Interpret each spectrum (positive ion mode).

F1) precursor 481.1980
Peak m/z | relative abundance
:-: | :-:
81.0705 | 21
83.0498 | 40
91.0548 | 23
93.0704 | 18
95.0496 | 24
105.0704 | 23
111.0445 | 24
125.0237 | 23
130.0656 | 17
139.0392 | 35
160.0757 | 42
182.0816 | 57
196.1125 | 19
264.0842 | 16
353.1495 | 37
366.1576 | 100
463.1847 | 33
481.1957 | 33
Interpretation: By mass alone: 160.0757 C10H10NO+, 139.0392 C7H7O3+, 130.0656 C9H8N+, 125.0237 C6H5O3+, 111.0445 C6H7O2+, 105.0704 C8H9+, 95.0496 C6H7O+, 93.0704 C7H9+, 91.0548 C7H7+, 83.0498 C5H7O+. Often a marker: 130.0656 (indole methylene), 91.0548 (benzyl or tropylium); isomers are possible. Candidate ion formulas, none certain: C26H29N2O7+ 0.21. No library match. Observed at 11.9 min.

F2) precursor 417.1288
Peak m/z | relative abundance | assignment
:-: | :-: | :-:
125.0235 | 5 | C6H5O3+
139.0389 | 5 | C7H7O3+
179.0854 | 5 | C14H11+
207.0804 | 20 | C15H11O+
209.0963 | 5 | C15H13O+
217.0648 | 4 | C16H9O+
223.0752 | 4 | C15H11O2+ loss of C5H10N2O6
235.0753 | 31 | C16H11O2+ loss of C4H10N2O6
237.0911 | 8 | C16H13O2+ loss of C4H8N2O6
252.1018 | 21 | C16H14NO2+ loss of C4H7NO6
254.1172 | 11 | C16H16NO2+ loss of C4H5NO6
269.1283 | 66 | C16H17N2O2+ loss of C4H4O6
280.0966 | 6 | C17H14NO3+ loss of C3H7NO5
297.1228 | 10 | 
298.1073 | 5 | C17H16NO4+ loss of C3H5NO4
315.1338 | 9 | C17H19N2O4+ loss of C3H2O4
343.1287 | 100 | C18H19N2O5+ loss of C2H2O3
389.1341 | 8 | C19H21N2O7+ loss of CO
Interpretation: [M+H]+ of C20H20N2O8; best candidate, uncertain: N,N'-diformyldityrosine, O=CNC(Cc1ccc(O)c(-c2cc(CC(NC=O)C(=O)O)ccc2O)c1)C(=O)O. (p = 0.60). Observed at 11.9 min.
Possible structures for C20H20N2O8 [M+H]+ (probability): N,N'-diformyldityrosine, O=CNC(Cc1ccc(O)c(-c2cc(CC(NC=O)C(=O)O)ccc2O)c1)C(=O)O: 0.60; none of these: 0.40

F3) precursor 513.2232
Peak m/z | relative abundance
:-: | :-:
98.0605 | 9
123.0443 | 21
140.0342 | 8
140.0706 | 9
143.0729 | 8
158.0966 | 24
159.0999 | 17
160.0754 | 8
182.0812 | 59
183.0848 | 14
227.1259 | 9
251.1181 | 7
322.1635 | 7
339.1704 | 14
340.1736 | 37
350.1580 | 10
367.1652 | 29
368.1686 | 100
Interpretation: Losses from the precursor: C6H10O4 to 367.1652. By mass alone: 158.0966 C11H12N+, 140.0706 C7H10NO2+, 140.0342 C6H6NO3+, 123.0443 C7H7O2+, 98.0605 C5H8NO+. No confident formula. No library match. Observed at 11.8 min.

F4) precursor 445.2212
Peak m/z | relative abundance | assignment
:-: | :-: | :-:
71.0498 | 13 | C4H7O+
81.0705 | 20 | C6H9+
83.0498 | 30 | C5H7O+
91.0547 | 15 | C7H7+
93.0704 | 12 | C7H9+
95.0496 | 13 | C6H7O+
97.0289 | 16 | C5H5O2+
105.0703 | 20 | C8H9+
109.0651 | 17 | C7H9O+
119.0857 | 13 | C9H11+
125.0235 | 100 | C6H5O3+
127.0755 | 69 | C7H11O2+
131.0706 | 14 | C6H11O3+
139.0390 | 37 | C7H7O3+
143.0856 | 15 | C11H11+
145.0860 | 18 | C7H13O3+
297.1487 | 12 | C19H21O3+ loss of C6H12O4
445.2190 | 15 | C25H33O7+ (precursor)
Interpretation: C25H33O7+; most likely C25H32O7 as [M+H]+. No structure assigned. A better scan would help confirm this. (p = 0.75). Observed at 11.6 min.

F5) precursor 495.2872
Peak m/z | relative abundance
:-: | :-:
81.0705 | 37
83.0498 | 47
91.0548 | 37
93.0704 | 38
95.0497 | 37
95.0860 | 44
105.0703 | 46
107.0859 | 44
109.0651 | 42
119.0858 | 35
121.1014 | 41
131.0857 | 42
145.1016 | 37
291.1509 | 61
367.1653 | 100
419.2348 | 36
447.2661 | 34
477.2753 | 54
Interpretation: By mass alone: 145.1016 C11H13+, 131.0857 C10H11+, 121.1014 C9H13+, 119.0858 C9H11+, 109.0651 C7H9O+, 107.0859 C8H11+, 105.0703 C8H9+, 95.0860 C7H11+, 95.0497 C6H7O+, 93.0704 C7H9+, 91.0548 C7H7+. Often a marker: 91.0548 (benzyl or tropylium); isomers are possible. No confident formula. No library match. Observed at 11.6 min.

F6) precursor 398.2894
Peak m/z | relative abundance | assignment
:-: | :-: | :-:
79.0549 | 44 | C6H7+
81.0705 | 77 | C6H9+
83.0498 | 58 | C5H7O+
91.0547 | 47 | C7H7+
93.0704 | 53 | C7H9+
95.0497 | 33 | C6H7O+
95.0861 | 70 | C7H11+
105.0703 | 70 | C8H9+
107.0859 | 43 | C8H11+
109.1016 | 41 | C8H13+
119.0858 | 32 | C9H11+
121.1015 | 35 | C9H13+
125.0236 | 67 | C6H5O3+
133.1012 | 28 | C10H13+
139.0391 | 52 | C7H7O3+
206.0813 | 75 | C11H12NO3+ loss of C11H28O2
250.1075 | 33 | 
363.2724 | 100 | 
Interpretation: Tentative composition C22H40NO5+. A better scan would help confirm this. (p = 0.65). Observed at 11.9 min.

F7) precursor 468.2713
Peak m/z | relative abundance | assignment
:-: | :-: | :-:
71.0863 | 10 | C5H11+
79.0549 | 10 | C6H7+
81.0705 | 34 | C6H9+
83.0498 | 5 | C5H7O+
83.0861 | 9 | C6H11+
86.0969 | 7 | C5H12N+
91.0549 | 8 | C7H7+
93.0705 | 8 | C7H9+
95.0496 | 6 | C6H7O+
95.0861 | 20 | C7H11+
97.1016 | 12 | C7H13+
105.0704 | 9 | C8H9+
109.1015 | 13 | C8H13+
111.1172 | 9 | C8H15+
123.1171 | 10 | C9H15+
137.1327 | 6 | C10H17+
293.2105 | 6 | 
327.2530 | 100 | C19H35O4+ loss of C2H8NO4P
Interpretation: Tentative composition C21H43NO8P+. Likely class: Glycerophospholipids. (p = 0.88). Observed at 11.9 min.

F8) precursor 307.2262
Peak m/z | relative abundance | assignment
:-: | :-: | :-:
79.0548 | 59 | C6H7+
81.0705 | 100 | C6H9+
91.0547 | 44 | C7H7+
93.0703 | 94 | C7H9+
95.0860 | 79 | C7H11+
105.0702 | 40 | C8H9+
107.0858 | 64 | C8H11+
109.1015 | 42 | C8H13+ loss of C11H18O3
119.0857 | 40 | C9H11+ loss of C10H20O3
121.1013 | 60 | C9H13+ loss of C10H18O3
131.0856 | 27 | C10H11+ loss of C9H20O3
133.1012 | 34 | C10H13+ loss of C9H18O3
135.1168 | 46 | C10H15+ loss of C9H16O3
145.1011 | 22 | C11H13+ loss of C8H18O3
147.1169 | 23 | C11H15+ loss of C8H16O3
149.0960 | 23 | C10H13O+ loss of C9H18O2
149.1325 | 27 | C11H17+ loss of C8H14O3
277.2160 | 30 | C18H29O2+ loss of CH2O
Interpretation: Tentatively the lipid MG 16:3 (C19H32O4, [M+H-H2O]+). (p = 0.58). Observed at 11.8 min.

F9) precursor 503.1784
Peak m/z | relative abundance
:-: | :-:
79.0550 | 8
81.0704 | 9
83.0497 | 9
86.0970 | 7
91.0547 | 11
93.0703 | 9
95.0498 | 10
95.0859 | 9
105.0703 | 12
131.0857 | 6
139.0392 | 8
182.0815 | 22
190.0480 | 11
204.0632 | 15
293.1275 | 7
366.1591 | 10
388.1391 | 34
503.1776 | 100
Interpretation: By mass alone: 139.0392 C7H7O3+, 131.0857 C10H11+, 105.0703 C8H9+, 95.0859 C7H11+, 95.0498 C6H7O+, 93.0703 C7H9+, 91.0547 C7H7+, 86.0970 C5H12N+, 83.0497 C5H7O+, 81.0704 C6H9+. Often a marker: 91.0547 (benzyl or tropylium), 86.0970 (leucine or isoleucine immonium); isomers are possible. Candidate ion formulas, none certain: C26H28N2NaO7+ 0.12. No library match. Observed at 11.8 min.

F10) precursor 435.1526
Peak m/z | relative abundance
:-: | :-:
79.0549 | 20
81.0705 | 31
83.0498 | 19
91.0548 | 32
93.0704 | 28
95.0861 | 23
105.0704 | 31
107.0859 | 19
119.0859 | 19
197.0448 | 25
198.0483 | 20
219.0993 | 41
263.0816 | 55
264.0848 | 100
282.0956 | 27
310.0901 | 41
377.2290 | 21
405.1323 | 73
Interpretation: By mass alone: 119.0859 C9H11+, 107.0859 C8H11+, 105.0704 C8H9+, 95.0861 C7H11+, 93.0704 C7H9+, 91.0548 C7H7+. Often a marker: 91.0548 (benzyl or tropylium); isomers are possible. No confident formula. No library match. Observed at 11.6 min.

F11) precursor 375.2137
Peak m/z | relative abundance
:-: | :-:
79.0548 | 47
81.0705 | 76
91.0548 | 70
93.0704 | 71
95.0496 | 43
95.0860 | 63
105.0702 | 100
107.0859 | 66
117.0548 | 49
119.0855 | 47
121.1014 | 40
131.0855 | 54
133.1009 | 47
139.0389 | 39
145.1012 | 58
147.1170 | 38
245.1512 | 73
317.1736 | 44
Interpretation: By mass alone: 147.1170 C11H15+, 145.1012 C11H13+, 139.0389 C7H7O3+, 131.0855 C10H11+, 121.1014 C9H13+, 119.0855 C9H11+, 117.0548 C5H9O3+, 107.0859 C8H11+, 105.0702 C8H9+, 95.0860 C7H11+, 95.0496 C6H7O+, 93.0704 C7H9+, 91.0548 C7H7+, 79.0548 C6H7+. Often a marker: 91.0548 (benzyl or tropylium); isomers are possible. No confident formula. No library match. Observed at 11.9 min.

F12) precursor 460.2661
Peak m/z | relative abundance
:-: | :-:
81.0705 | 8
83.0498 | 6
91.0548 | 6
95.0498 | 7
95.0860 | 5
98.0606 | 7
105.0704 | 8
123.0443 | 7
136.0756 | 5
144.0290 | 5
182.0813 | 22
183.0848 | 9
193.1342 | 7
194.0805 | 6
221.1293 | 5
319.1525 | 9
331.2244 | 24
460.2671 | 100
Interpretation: Losses from the precursor: C5H7NO3 to 331.2244. By mass alone: 136.0756 C8H10NO+, 123.0443 C7H7O2+, 105.0704 C8H9+, 98.0606 C5H8NO+, 95.0860 C7H11+, 95.0498 C6H7O+, 91.0548 C7H7+, 81.0705 C6H9+. Often a marker: 136.0756 (tyrosine immonium), 91.0548 (benzyl or tropylium); isomers are possible. No confident formula. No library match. Observed at 11.9 min.

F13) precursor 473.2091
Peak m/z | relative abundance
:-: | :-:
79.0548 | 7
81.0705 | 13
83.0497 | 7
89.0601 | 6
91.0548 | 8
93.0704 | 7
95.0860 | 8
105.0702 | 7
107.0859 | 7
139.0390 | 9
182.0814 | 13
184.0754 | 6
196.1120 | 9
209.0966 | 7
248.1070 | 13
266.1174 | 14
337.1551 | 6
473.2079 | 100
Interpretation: By mass alone: 139.0390 C7H7O3+, 107.0859 C8H11+, 105.0702 C8H9+, 95.0860 C7H11+, 93.0704 C7H9+, 91.0548 C7H7+, 89.0601 C4H9O2+, 83.0497 C5H7O+, 81.0705 C6H9+. Often a marker: 91.0548 (benzyl or tropylium), 89.0601 (polyethylene glycol unit); isomers are possible. Candidate ion formulas, none certain: C25H33N2O5S+ 0.13. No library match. Observed at 12.0 min.

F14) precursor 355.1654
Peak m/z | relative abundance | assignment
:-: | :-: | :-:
79.0549 | 13 | C6H7+
81.0705 | 15 | C6H9+
93.0704 | 14 | C7H9+
95.0860 | 14 | C7H11+
105.0703 | 100 | C8H9+
112.0396 | 14 | C5H6NO2+
146.0601 | 22 | C9H8NO+
148.0757 | 17 | C9H10NO+
154.0499 | 35 | C7H8NO3+
174.0914 | 17 | C11H12NO+ loss of C9H11NO3
187.1482 | 12 | C14H19+ loss of C6H4N2O4
214.1227 | 15 | C14H16NO+ loss of C6H7NO3
215.1305 | 43 | C14H17NO+•
216.1384 | 18 | C14H18NO+ loss of C6H5NO3
254.1175 | 24 | C16H16NO2+ loss of C4H7NO2
271.1440 | 20 | C16H19N2O2+ loss of C4H4O2
337.1541 | 24 | 
355.1649 | 99 | C20H23N2O4+ (precursor)
Interpretation: C20H23N2O4+; most likely C20H22N2O4 as [M+H]+. No structure assigned. A better scan would help confirm this. (p = 0.78). Observed at 11.9 min.

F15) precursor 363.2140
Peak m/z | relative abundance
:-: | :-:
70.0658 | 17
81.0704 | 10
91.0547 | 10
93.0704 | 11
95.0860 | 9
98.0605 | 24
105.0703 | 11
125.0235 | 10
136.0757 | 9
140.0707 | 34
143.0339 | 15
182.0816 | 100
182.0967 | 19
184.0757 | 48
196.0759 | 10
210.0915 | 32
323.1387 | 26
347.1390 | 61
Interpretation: By mass alone: 143.0339 C6H7O4+, 140.0707 C7H10NO2+, 136.0757 C8H10NO+, 125.0235 C6H5O3+, 105.0703 C8H9+, 98.0605 C5H8NO+, 95.0860 C7H11+, 93.0704 C7H9+, 91.0547 C7H7+, 81.0704 C6H9+. No confident formula. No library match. Observed at 11.9 min.

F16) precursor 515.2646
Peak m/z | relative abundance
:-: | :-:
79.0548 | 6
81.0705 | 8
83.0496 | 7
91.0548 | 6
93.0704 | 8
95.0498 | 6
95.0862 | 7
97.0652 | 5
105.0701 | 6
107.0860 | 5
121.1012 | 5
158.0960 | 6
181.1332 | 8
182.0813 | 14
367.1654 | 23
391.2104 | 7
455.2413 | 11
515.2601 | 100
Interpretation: By mass alone: 121.1012 C9H13+, 107.0860 C8H11+, 105.0701 C8H9+, 97.0652 C6H9O+, 95.0498 C6H7O+, 93.0704 C7H9+, 91.0548 C7H7+, 83.0496 C5H7O+, 81.0705 C6H9+, 79.0548 C6H7+. Often a marker: 91.0548 (benzyl or tropylium); isomers are possible. No confident formula. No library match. Observed at 11.9 min.

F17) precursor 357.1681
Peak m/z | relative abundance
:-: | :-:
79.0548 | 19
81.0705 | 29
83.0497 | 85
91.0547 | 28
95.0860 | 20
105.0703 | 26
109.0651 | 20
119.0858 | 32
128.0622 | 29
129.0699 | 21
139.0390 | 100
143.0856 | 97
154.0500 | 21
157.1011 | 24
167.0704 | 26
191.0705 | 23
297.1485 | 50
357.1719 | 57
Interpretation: Losses from the precursor: C2H4O2 to 297.1485. By mass alone: 157.1011 C12H13+, 154.0500 C7H8NO3+, 143.0856 C11H11+, 139.0390 C7H7O3+, 129.0699 C10H9+, 119.0858 C9H11+, 109.0651 C7H9O+, 105.0703 C8H9+, 95.0860 C7H11+, 91.0547 C7H7+, 83.0497 C5H7O+, 81.0705 C6H9+, 79.0548 C6H7+. Often a marker: 91.0547 (benzyl or tropylium); isomers are possible. No confident formula. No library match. Observed at 11.6 min.

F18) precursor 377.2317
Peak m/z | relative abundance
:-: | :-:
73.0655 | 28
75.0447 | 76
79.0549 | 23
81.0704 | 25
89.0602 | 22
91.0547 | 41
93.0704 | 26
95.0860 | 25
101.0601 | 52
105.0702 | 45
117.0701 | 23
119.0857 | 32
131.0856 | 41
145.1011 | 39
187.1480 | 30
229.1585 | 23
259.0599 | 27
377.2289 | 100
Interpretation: By mass alone: 145.1011 C11H13+, 131.0856 C10H11+, 119.0857 C9H11+, 117.0701 C9H9+, 105.0702 C8H9+, 101.0601 C5H9O2+, 95.0860 C7H11+, 93.0704 C7H9+, 91.0547 C7H7+, 89.0602 C4H9O2+, 81.0704 C6H9+. Often a marker: 91.0547 (benzyl or tropylium), 89.0602 (polyethylene glycol unit); isomers are possible. No confident formula. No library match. Observed at 11.7 min.

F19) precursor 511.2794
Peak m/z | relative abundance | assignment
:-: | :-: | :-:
81.0704 | 12 | C6H9+
83.0497 | 15 | C5H7O+
91.0547 | 11 | C7H7+
93.0704 | 10 | C7H9+
95.0860 | 9 | C7H11+
105.0702 | 11 | C8H9+
131.0857 | 9 | C10H11+
139.0390 | 12 | C7H7O3+
139.0864 | 11 | C7H11N2O+
154.0499 | 18 | C7H8NO3+
160.0756 | 18 | C10H10NO+
182.0815 | 15 | C9H12NO3+
183.0771 | 9 | C8H11N2O3+
366.1569 | 20 | C21H22N2O4+•
367.1644 | 34 | 
386.1236 | 100 | 
475.2593 | 21 | C29H35N2O4+ loss of 2 H2O
493.2699 | 15 | C29H37N2O5+ loss of H2O
Interpretation: C29H39N2O6+; most likely C29H38N2O6 as [M+H]+. No structure assigned. (p = 0.95). Observed at 11.7 min.

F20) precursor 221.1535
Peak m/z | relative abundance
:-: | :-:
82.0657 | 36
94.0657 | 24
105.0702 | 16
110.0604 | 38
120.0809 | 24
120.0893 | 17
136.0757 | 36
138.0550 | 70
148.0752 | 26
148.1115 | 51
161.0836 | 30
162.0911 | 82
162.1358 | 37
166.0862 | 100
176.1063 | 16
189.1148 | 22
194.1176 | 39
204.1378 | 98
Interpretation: By mass alone: 162.0911 C10H12NO+, 105.0702 C8H9+. No confident formula. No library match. Observed at 11.6 min.

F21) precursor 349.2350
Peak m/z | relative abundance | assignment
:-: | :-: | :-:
79.0549 | 65 | C6H7+
81.0705 | 95 | C6H9+
83.0498 | 53 | C5H7O+
91.0547 | 100 | C7H7+
93.0704 | 83 | C7H9+
95.0496 | 48 | C6H7O+
95.0860 | 69 | C7H11+
105.0703 | 90 | C8H9+
107.0859 | 66 | C8H11+
119.0857 | 65 | C9H11+
121.1014 | 53 | C9H13+
131.0856 | 43 | C10H11+
133.1013 | 45 | C10H13+
139.0390 | 36 | C7H7O3+
147.1168 | 34 | C11H15+
162.0914 | 39 | 
196.1127 | 44 | 
277.2160 | 49 | C18H29O2+ loss of CH5NaO2
Interpretation: Tentative composition C19H34NaO4+. This ion alone may not settle the call. (p = 0.64). Observed at 11.9 min.

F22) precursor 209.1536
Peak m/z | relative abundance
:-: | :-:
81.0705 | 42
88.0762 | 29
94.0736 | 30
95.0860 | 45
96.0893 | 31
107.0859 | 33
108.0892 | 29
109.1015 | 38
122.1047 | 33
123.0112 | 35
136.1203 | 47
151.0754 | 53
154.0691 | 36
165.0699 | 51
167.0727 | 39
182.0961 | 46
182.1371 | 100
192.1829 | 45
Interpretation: By mass alone: 109.1015 C8H13+, 107.0859 C8H11+, 95.0860 C7H11+. No confident formula. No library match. Observed at 11.6 min.

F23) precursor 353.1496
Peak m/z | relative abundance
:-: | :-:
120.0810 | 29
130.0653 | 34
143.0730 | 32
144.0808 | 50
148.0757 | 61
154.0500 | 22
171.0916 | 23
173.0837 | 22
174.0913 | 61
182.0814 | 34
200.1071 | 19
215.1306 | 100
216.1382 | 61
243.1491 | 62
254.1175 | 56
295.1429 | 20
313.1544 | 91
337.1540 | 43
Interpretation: Likely calcium adduct ion: CaC14H25N4O4+. (p = 0.61). Observed at 11.7 min.

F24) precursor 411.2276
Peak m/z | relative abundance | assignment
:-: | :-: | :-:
130.0652 | 100 | C9H8N+
144.0807 | 5 | C10H10N+
159.0916 | 2 | 
168.0808 | 4 | 
188.0706 | 3 | 
196.1121 | 4 | 
198.1277 | 12 | C14H16N+
200.1432 | 3 | 
256.1330 | 16 | C16H18NO2+ loss of C8H13NO2
273.1595 | 12 | C16H21N2O2+ loss of C8H10O2
301.1544 | 31 | C17H21N2O3+ loss of C7H10O
313.1544 | 4 | C18H21N2O3+ loss of C6H10O
343.1651 | 14 | C19H23N2O4+ loss of C5H8
411.2276 | 10 | C24H31N2O4+ (precursor)
Interpretation: [M+H]+ of C24H30N2O4; a weak lead is C=CC(C)(C)C12CC3C(=O)OC(CC(C)C)C(=O)N3C1N(C(C)=O)c1ccccc12 or something close to it. (p = 0.50). Observed at 11.8 min.
Possible structures for C24H30N2O4 [M+H]+ (probability): C=CC(C)(C)C12CC3C(=O)OC(CC(C)C)C(=O)N3C1N(C(C)=O)c1ccccc12: 0.39; none of these: 0.61

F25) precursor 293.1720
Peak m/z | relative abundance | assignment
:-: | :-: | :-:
79.0548 | 14 | C6H7+
81.0705 | 32 | C6H9+
91.0547 | 13 | C7H7+
93.0703 | 17 | C7H9+
95.0860 | 14 | C7H11+ loss of C8H15NaO4
105.0702 | 14 | C8H9+ loss of C7H17NaO4
107.0859 | 10 | C8H11+ loss of C7H15NaO4
119.0857 | 10 | C9H11+ loss of C6H15NaO4
131.0856 | 8 | C10H11+ loss of C5H15NaO4
133.1012 | 8 | C10H13+ loss of C5H13NaO4
135.1169 | 9 | C10H15+ loss of C5H11NaO4
149.0961 | 15 | C10H13O+ loss of C5H13NaO3
153.0886 | 15 | C7H14NaO2+ loss of C8H12O2
159.1168 | 9 | C12H15+ loss of C3H11NaO4
163.0729 | 16 | C8H12NaO2+ loss of C7H14O2
163.1116 | 9 | C11H15O+ loss of C4H11NaO3
275.2005 | 14 | 
293.1718 | 100 | C15H26NaO4+ (precursor)
Interpretation: C15H26NaO4+; most likely C15H26O4 as [M+Na]+. No structure assigned. A better scan would help confirm this. (p = 0.88). Observed at 11.7 min.

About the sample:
Species named by the depositors: Streptomyces
MS platform: Q Exactive
Genotype: wild type
Extract: methanol
Project: Comparative genomics metabolomics analysis of Streptomyces species
Keywords: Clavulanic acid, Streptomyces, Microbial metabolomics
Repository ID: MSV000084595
